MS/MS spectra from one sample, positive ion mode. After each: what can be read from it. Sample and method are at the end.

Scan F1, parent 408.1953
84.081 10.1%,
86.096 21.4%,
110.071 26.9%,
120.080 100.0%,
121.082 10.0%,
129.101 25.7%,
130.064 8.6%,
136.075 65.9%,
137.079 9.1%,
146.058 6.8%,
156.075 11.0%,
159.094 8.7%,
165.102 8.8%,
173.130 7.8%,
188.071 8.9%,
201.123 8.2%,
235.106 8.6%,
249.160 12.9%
Fragments with one fitting formula: 165.102 C9H13N2O+, 130.064 C9H8N+, 110.071 C5H8N3+, 86.096 C5H12N+, 84.081 C5H10N+. Commonly read as 110.071 (histidine immonium), 86.096 (leucine or isoleucine immonium), though other structures fit. Formula: undetermined. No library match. tR 233 s.

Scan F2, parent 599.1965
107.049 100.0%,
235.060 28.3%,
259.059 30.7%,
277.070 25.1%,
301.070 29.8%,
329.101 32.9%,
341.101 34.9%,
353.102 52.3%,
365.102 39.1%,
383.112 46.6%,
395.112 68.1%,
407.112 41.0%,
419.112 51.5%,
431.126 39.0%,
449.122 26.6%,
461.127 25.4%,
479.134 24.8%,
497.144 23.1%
[M+H]+ of C27H34O15, probably Phloretin + C-Hex, C-Hex, O=C(CCc1ccc(O)cc1)c1c(O)c(C2OC(CO)C(O)C(O)C2O)c(O)c(C2OC(CO)C(O)C(O)C2O)c1O. Likely class: Linear 1,3-diarylpropanoids. tR 229 s.
Possible structures for C27H34O15 [M+H]+ (probability): 0.76 Phloretin + C-Hex, C-Hex, O=C(CCc1ccc(O)cc1)c1c(O)c(C2OC(CO)C(O)C(O)C2O)c(O)c(C2OC(CO)C(O)C(O)C2O)c1O | 0.04 O=C(CCc1cc(C2OC(CO)C(O)C(O)C2O)c(O)c(C2OC(CO)C(O)C(O)C2O)c1)c1c(O)cc(O)cc1O | 0.20 not listed
Annotated peaks: 497.144: C26H25O10+ | 479.134: C26H23O9+ | 461.127: C19H25O13+ | 449.122: C25H21O8+ | 419.112: C24H19O7+ | 341.101: C19H17O6+ | 329.101: C18H17O6+ | 301.070: C16H13O6+ | 277.070: C14H13O6+ | 259.059: C14H11O5+ | 235.060: C12H11O5+ | 107.049: C7H7O+ hydroxybenzyl

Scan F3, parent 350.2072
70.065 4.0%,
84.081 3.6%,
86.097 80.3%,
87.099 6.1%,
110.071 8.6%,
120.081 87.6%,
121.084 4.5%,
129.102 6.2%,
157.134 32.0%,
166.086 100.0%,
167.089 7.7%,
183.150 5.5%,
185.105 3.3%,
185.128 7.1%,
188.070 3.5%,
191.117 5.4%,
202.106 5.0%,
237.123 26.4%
[M+H]+ of C18H27N3O4; a weak lead is Ile-Ala-Phe, CCC(C)C(N)C(=O)NC(C)C(=O)NC(Cc1ccccc1)C(=O)O or something close to it. Likely class: Polypeptides. tR 221 s.
Possible structures for C18H27N3O4 [M+H]+ (probability): 0.70 Ile-Ala-Phe, CCC(C)C(N)C(=O)NC(C)C(=O)NC(Cc1ccccc1)C(=O)O | 0.06 Leu-Ala-Phe, CC(C)CC(N)C(=O)NC(C)C(=O)NC(Cc1ccccc1)C(=O)O | 0.24 not listed
Annotated peaks: 237.123: C12H17N2O3+ | 202.106: C9H16NO4+ | 191.117: C11H15N2O+ | 185.128: C9H17N2O2+ | 183.150: C10H19N2O+ | 166.086: C9H12NO2+ | 157.134: C8H17N2O+ | 110.071: C5H8N3+ | 86.097: C5H12N+ | 70.065: C4H8N+

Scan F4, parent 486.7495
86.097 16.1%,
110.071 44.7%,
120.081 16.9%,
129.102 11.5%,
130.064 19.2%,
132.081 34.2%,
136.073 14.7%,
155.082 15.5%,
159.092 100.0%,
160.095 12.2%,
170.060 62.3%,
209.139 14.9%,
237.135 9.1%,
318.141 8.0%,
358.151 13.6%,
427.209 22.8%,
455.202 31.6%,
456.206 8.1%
Fragments with one fitting formula: 159.092 C10H11N2+, 132.081 C9H10N+, 130.064 C9H8N+. Commonly read as 159.092 (tryptophan immonium), 130.064 (indole methylene), though other structures fit. Formula: undetermined. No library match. tR 236 s.

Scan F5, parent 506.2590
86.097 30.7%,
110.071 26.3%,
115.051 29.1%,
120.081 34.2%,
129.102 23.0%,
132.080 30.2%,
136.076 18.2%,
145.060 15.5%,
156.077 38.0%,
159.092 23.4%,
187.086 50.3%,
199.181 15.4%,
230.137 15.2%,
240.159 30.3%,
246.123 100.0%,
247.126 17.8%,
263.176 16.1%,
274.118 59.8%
Fragments with one fitting formula: 145.060 C5H9N2O3+, 86.097 C5H12N+. Commonly read as 86.097 (leucine or isoleucine immonium), though other structures fit. Formula: undetermined. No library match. tR 227 s.

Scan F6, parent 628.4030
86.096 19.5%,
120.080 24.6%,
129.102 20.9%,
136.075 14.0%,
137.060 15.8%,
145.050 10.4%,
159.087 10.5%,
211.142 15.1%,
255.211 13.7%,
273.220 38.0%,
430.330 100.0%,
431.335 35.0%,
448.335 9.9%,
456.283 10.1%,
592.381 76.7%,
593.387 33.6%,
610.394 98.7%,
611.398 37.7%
Neutral losses: 2 H2O to 592.381. Fragments with one fitting formula: 86.096 C5H12N+. Commonly read as 86.096 (leucine or isoleucine immonium), though other structures fit. Formula: undetermined. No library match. tR 232 s.

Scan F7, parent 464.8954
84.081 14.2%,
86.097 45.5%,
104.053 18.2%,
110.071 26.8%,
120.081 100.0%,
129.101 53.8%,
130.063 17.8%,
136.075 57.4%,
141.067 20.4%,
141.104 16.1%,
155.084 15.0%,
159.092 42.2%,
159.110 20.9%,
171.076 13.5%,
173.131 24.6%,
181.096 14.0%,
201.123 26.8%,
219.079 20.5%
Fragments with one fitting formula: 173.131 C13H17+, 159.092 C10H11N2+, 110.071 C5H8N3+, 86.097 C5H12N+, 84.081 C5H10N+. Commonly read as 159.092 (tryptophan immonium), 110.071 (histidine immonium), 86.097 (leucine or isoleucine immonium), though other structures fit. Formula: undetermined. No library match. tR 223 s.

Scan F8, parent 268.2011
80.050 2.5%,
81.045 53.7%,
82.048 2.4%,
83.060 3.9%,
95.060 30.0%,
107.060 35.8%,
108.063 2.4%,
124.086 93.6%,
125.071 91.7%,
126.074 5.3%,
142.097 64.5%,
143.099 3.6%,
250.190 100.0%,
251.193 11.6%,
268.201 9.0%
Tentatively CCCCCCCC(=O)NC(CO)Cc1cnc[nH]1 (C14H25N3O2, [M+H]+). Likely class: Fatty Acyls. tR 231 s.
Possible structures for C14H25N3O2 [M+H]+ (probability): 0.64 CCCCCCCC(=O)NC(CO)Cc1cnc[nH]1 | 0.36 not listed
Annotated peaks: 268.201: C14H26N3O2+ (precursor) | 250.190: C14H24N3O+ | 142.097: C6H12N3O+ | 125.071: C6H9N2O+ | 124.086: C6H10N3+ | 107.060: C6H7N2+ | 95.060: C5H7N2+ | 81.045: C4H5N2+

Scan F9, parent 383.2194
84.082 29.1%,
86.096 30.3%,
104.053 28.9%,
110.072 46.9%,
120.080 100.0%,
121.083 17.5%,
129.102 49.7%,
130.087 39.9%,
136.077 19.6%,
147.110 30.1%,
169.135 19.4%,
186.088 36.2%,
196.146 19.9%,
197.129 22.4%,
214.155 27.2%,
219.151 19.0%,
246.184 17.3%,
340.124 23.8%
Fragments with one fitting formula: 86.096 C5H12N+. Commonly read as 86.096 (leucine or isoleucine immonium), though other structures fit. Formula: undetermined. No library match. tR 223 s.

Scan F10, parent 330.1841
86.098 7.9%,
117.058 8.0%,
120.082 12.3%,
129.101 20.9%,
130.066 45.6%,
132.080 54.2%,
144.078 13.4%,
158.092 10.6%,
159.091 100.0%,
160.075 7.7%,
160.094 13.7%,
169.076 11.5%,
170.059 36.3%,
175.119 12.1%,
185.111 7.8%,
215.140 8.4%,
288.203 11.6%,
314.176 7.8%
Fragments with one fitting formula: 132.080 C9H10N+, 130.066 C9H8N+. Commonly read as 130.066 (indole methylene), though other structures fit. Candidate ion formulas, none certain: C15H28N3O3S+, score 0.11. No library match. tR 229 s.

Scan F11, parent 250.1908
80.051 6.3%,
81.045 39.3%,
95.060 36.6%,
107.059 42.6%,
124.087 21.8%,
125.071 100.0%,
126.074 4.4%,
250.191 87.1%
Tentative composition C14H24N3O+. tR 232 s.
Annotated peaks: 250.191: C14H24N3O+ (precursor) | 125.071: C6H9N2O+ | 124.087: C6H10N3+ | 107.059: C6H7N2+ | 95.060: C5H7N2+ | 81.045: C4H5N2+

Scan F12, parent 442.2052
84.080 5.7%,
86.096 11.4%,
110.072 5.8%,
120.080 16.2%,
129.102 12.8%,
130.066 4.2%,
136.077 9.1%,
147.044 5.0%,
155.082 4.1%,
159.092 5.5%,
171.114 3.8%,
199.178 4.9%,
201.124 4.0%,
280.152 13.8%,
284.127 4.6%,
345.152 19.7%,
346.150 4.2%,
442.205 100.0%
Ion C19H33NNaO9+, likely [M+Na]+ of C19H33NO9; structure open. Likely class: Fatty Acyls. Another ion of the same compound would help confirm this. tR 222 s.
Annotated peaks: 442.205: C19H33NNaO9+ (precursor) | 346.150: C15H24NO8+ | 345.152: C14H26NaO8+ | 284.127: C17H18NO3+ | 280.152: C13H23NNaO4+ | 201.124: C12H18NaO+ | 147.044: C9H7O2+ | 130.066: C9H8N+ | 86.096: C5H12N+ | 84.080: C5H10N+

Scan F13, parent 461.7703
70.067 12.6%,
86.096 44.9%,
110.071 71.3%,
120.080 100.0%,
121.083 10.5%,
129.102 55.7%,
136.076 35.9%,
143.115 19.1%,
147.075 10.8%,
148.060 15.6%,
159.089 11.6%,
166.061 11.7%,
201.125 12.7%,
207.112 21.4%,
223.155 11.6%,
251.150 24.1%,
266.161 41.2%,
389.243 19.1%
Fragments with one fitting formula: 136.076 C8H10NO+, 86.096 C5H12N+. Commonly read as 136.076 (tyrosine immonium), 86.096 (leucine or isoleucine immonium), though other structures fit. Formula: undetermined. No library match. tR 233 s.

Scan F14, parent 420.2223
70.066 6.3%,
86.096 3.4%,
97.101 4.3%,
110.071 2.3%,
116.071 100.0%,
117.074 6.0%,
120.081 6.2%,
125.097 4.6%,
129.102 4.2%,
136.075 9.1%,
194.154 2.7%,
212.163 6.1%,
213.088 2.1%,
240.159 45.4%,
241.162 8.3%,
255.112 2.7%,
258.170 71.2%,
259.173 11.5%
Ion C19H34NO9+, likely [M+H]+ of C19H33NO9; structure open. Likely class: Fatty Acyls. tR 220 s.
Annotated peaks: 258.170: C13H24NO4+ | 240.159: C13H22NO3+ | 212.163: C12H22NO2+ | 136.075: C8H10NO+ | 116.071: C5H10NO2+ | 97.101: C7H13+ | 70.066: C4H8N+

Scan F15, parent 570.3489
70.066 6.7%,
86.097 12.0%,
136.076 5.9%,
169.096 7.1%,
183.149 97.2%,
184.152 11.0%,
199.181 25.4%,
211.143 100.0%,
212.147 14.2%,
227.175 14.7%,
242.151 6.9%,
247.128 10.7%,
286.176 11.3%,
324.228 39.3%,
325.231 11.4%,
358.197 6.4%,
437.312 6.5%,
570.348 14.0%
Ion C27H48N5O8+, likely [M+H]+ of C27H47N5O8; structure open. tR 230 s.
Possible structures for C27H47N5O8 [M+H]+ (probability): 0.22 CCC(C)C(NC(=O)C1CCCN1)C(=O)NC(C(=O)NC(C(=O)NC(CCC(=O)O)C(=O)O)C(C)C)C(C)CC | 0.05 CC(C)CC(NC(=O)C(CC(C)C)NC(=O)C1CCCN1C(=O)C(N)C(C)C)C(=O)NC(CCC(=O)O)C(=O)O | 0.73 not listed
Annotated peaks: 570.348: C27H48N5O8+ (precursor) | 358.197: C16H28N3O6+ | 324.228: C17H30N3O3+ | 286.176: C13H24N3O4+ | 247.128: C10H19N2O5+ | 227.175: C12H23N2O2+ | 211.143: C11H19N2O2+ | 199.181: C11H23N2O+ | 183.149: C10H19N2O+ | 169.096: C8H13N2O2+ | 136.076: C8H10NO+ | 86.097: C5H12N+ | 70.066: C4H8N+

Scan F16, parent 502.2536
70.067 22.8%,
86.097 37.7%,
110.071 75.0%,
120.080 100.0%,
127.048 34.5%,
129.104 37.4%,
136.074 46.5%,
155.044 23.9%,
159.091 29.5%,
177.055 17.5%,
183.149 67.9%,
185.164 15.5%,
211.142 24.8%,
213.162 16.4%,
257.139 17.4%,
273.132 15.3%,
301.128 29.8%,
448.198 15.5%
Fragments with one fitting formula: 159.091 C10H11N2+, 155.044 C6H7N2O3+, 86.097 C5H12N+. Commonly read as 159.091 (tryptophan immonium), 86.097 (leucine or isoleucine immonium), though other structures fit. Formula: undetermined. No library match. tR 235 s.

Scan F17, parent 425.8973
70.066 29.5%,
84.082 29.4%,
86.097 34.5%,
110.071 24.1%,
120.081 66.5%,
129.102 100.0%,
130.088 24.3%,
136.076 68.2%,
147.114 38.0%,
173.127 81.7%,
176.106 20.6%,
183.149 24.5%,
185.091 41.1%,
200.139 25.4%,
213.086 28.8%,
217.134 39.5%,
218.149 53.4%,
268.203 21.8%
Fragments with one fitting formula: 136.076 C8H10NO+, 86.097 C5H12N+. Commonly read as 136.076 (tyrosine immonium), 86.097 (leucine or isoleucine immonium), though other structures fit. Formula: undetermined. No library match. tR 220 s.

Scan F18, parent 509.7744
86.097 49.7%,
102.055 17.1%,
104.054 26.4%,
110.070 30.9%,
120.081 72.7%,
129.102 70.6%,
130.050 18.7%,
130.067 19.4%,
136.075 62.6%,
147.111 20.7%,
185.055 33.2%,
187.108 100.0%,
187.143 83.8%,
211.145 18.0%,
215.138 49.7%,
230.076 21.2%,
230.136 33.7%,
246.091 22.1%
Fragments with one fitting formula: 130.050 C5H8NO3+, 102.055 C4H8NO2+. Formula: undetermined. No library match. tR 225 s.

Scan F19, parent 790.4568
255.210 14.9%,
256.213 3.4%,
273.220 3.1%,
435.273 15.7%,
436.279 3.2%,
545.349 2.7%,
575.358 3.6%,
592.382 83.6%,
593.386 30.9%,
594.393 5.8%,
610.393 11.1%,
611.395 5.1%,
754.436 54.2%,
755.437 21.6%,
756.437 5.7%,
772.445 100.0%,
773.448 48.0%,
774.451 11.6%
Neutral losses: H2O to 772.445, 2 H2O to 754.436, C6H12O6 to 610.393. Formula: undetermined. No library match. tR 231 s.

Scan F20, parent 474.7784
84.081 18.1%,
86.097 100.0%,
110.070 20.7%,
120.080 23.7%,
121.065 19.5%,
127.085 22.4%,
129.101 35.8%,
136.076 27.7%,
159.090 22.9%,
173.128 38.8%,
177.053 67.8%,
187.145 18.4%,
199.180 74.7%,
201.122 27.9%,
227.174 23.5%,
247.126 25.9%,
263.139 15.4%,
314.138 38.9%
Fragments with one fitting formula: 136.076 C8H10NO+, 121.065 C8H9O+, 86.097 C5H12N+, 84.081 C5H10N+. Commonly read as 136.076 (tyrosine immonium), 86.097 (leucine or isoleucine immonium), 84.081 (lysine or pipecolate immonium), though other structures fit. Formula: undetermined. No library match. tR 230 s.

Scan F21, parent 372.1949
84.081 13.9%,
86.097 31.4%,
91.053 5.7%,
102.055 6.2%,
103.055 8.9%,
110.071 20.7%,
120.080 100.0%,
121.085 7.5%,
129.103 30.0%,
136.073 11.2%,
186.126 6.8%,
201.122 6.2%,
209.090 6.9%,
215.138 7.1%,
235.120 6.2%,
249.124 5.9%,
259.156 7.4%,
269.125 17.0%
Fragments with one fitting formula: 102.055 C4H8NO2+, 86.097 C5H12N+, 84.081 C5H10N+. Commonly read as 86.097 (leucine or isoleucine immonium), though other structures fit. Candidate ion formulas, none certain: C17H30N3O4S+, score 0.18. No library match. tR 219 s.

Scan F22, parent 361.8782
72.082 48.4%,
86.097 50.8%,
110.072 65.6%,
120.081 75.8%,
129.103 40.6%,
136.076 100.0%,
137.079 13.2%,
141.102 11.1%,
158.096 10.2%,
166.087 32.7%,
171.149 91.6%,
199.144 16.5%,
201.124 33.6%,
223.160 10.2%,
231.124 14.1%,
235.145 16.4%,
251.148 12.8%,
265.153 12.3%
Fragments with one fitting formula: 158.096 C11H12N+, 136.076 C8H10NO+. Commonly read as 136.076 (tyrosine immonium), though other structures fit. Formula: undetermined. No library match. tR 216 s.

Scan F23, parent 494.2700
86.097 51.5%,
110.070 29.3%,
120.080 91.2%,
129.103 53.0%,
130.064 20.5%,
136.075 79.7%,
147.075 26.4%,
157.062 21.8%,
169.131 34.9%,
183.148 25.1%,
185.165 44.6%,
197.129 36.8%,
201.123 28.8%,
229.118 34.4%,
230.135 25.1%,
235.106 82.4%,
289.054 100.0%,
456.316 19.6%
Fragments with one fitting formula: 86.097 C5H12N+. Commonly read as 86.097 (leucine or isoleucine immonium), though other structures fit. Formula: undetermined. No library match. tR 217 s.

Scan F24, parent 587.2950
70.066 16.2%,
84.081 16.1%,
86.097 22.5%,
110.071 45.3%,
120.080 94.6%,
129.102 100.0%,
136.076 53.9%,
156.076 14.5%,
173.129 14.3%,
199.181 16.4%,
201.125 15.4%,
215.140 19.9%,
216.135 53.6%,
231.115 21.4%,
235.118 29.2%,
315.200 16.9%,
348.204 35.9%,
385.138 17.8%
Fragments with one fitting formula: 156.076 C6H10N3O2+, 136.076 C8H10NO+, 84.081 C5H10N+. Commonly read as 136.076 (tyrosine immonium), 84.081 (lysine or pipecolate immonium), though other structures fit. Formula: undetermined. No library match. tR 227 s.

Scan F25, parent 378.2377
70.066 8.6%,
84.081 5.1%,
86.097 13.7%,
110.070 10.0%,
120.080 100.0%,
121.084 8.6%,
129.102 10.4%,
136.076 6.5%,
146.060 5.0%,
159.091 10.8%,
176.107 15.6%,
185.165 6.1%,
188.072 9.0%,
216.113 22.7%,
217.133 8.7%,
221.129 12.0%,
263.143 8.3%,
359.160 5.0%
[M+H]+ of C20H31N3O4; a weak lead is Ile-Phe-Val, CCC(C)C(N)C(=O)NC(Cc1ccccc1)C(=O)NC(C(=O)O)C(C)C or something close to it. tR 235 s.
Annotated peaks: 263.143: C19H19O+ | 221.129: C12H17N2O2+ | 217.133: C13H17N2O+ | 216.113: C12H14N3O+ | 185.165: C10H21N2O+ | 176.107: C11H14NO+ | 159.091: C10H11N2+ | 146.060: C9H8NO+ | 136.076: C8H10NO+ | 86.097: C5H12N+ | 84.081: C5H10N+ | 70.066: C4H8N+

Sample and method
Source given for the study: food metagenome
MS platform: maXis
Study design: Grain, plant, animal-feed and complex food samples from the Global FoodOmics project were profiled by untargeted LC-MS/MS. The design is a survey of many different foods with no intervention.
Material: Tomatoes_canned_low_sodium
Method: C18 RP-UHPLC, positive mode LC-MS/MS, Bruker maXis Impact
Food description: tomato
Extract: ethanol
Title: GFOP - Food - Plate22 grain complex
Repository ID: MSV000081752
